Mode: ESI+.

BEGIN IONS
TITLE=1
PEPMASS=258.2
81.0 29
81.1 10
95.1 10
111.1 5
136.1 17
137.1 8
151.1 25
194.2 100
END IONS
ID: Likely formula C13H23NO2S ([M+H]+, ion C13H24NO2S+). tR 182 s.
Ranked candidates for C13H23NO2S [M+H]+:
  N-[2-(methylsulfinyl)ethyl]-2,4-decadienamide, CCCCCC=CC=CC(=O)NCC[S+](C)[O-] 0.38
  4-(furan-2-yl)-N-(3-methylsulfinylbutyl)butan-2-amine, CC(CCc1ccco1)NCCC(C)S(C)=O 0.04
  other 0.58

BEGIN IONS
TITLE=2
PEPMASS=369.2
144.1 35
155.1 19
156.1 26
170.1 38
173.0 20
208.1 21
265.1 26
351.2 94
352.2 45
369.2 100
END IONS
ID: Likely formula C21H24N2O4 ([M+H]+, ion C21H25N2O4+). tR 160 s.

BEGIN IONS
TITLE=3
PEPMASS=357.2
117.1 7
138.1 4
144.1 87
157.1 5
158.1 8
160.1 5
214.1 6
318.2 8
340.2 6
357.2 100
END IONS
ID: Ion formula probably C20H25N2O4+. A better scan would help confirm this. tR 128 s.

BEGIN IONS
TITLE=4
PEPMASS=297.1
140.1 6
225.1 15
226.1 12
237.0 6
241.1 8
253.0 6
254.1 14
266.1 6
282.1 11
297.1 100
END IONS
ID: Composition C17H13O5+; not identified further. tR 240 s.

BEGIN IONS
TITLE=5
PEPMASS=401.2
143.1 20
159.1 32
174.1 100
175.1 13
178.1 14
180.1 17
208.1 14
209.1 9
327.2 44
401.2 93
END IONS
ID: Ion formula probably C22H29N2O5+. tR 134 s.
Ranked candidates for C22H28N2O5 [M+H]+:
  Reserpic acid, COc1ccc2c3c([nH]c2c1)C1CC2C(CC(O)C(OC)C2C(=O)O)CN1CC3 0.18
  other 0.82

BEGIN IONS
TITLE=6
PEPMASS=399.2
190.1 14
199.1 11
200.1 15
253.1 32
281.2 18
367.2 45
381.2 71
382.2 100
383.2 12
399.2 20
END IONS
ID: Likely formula C22H26N2O5 ([M+H]+, ion C22H27N2O5+). tR 156 s.

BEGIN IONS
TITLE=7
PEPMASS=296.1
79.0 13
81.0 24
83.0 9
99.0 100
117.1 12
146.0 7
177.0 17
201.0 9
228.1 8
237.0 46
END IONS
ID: Likely C=C(CCOC1OC(CO)C(O)C(O)C1O)C(=O)O or a close isomer (C11H18O8, [M+NH4]+). tR 90 s.
Ranked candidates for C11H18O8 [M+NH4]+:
  C=C(CCOC1OC(CO)C(O)C(O)C1O)C(=O)O 0.79
  other 0.21

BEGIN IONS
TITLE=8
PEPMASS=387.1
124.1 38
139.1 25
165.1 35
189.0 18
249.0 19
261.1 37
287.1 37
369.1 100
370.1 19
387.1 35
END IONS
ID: [M+Na]+ of C19H24O7, probably COc1cc(O)c2c(c1)CCCC(O)C(O)C(=O)C=CCC(C)OC2=O. tR 180 s.
Ranked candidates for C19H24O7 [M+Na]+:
  COc1cc(O)c2c(c1)CCCC(O)C(O)C(=O)C=CCC(C)OC2=O 0.85
  other 0.15

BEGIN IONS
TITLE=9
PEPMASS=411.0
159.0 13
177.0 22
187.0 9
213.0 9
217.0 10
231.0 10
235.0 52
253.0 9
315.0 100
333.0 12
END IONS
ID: Likely iron adduct ion: FeC12H21NO11+. tR 88 s.

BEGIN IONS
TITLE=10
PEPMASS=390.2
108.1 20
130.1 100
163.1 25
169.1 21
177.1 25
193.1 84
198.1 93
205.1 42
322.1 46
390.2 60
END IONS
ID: [M+H]+ of C22H23N5O2, probably Roquefortine C, C=CC(C)(C)C12CC3C(O)=NC(=Cc4cnc[nH]4)C(=O)N3C1Nc1ccccc12. Likely class: Indoles and derivatives. tR 189 s.
Ranked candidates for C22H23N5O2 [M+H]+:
  Roquefortine C, C=CC(C)(C)C12CC3C(O)=NC(=Cc4cnc[nH]4)C(=O)N3C1Nc1ccccc12 0.77
  CC(C)=CCn1cc(CC2NC(=O)C(=Cc3cnc[nH]3)NC2=O)c2ccccc21 0.05
  other 0.18

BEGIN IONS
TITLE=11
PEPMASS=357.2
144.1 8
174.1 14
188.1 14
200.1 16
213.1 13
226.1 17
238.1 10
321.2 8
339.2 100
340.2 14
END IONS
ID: Ion formula probably C21H29N2O3+. tR 156 s.

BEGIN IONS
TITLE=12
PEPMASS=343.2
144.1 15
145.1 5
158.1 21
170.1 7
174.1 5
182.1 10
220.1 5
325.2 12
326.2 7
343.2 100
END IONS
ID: Likely formula C20H26N2O3 ([M+H]+, ion C20H27N2O3+). tR 134 s.
Ranked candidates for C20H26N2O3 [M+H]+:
  CCC1C2C(O)C3C4N(C)c5ccccc5C45CC(C2C5O)N3C1O 0.10
  CN1c2ccccc2C23CC4C(C5CC(C12)N4C(O)C5CCO)C3O (in silico) 0.05
  CCC1C2CC3C4N(C)c5ccccc5C45CC(C2C5O)[N+]3([O-])C1O 0.04
  other 0.81

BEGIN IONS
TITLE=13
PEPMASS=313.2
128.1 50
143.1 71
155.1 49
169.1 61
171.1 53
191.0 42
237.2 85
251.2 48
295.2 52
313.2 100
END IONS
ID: Ion formula probably C21H29O2+. A better scan would help confirm this. tR 215 s.

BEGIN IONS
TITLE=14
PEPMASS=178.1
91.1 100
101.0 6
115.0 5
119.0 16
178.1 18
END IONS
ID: Ion formula probably C11H16NO+. tR 276 s.

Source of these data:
MS platform: Maxis II HD Bruker q-TOF
Sample: run type: standard
Data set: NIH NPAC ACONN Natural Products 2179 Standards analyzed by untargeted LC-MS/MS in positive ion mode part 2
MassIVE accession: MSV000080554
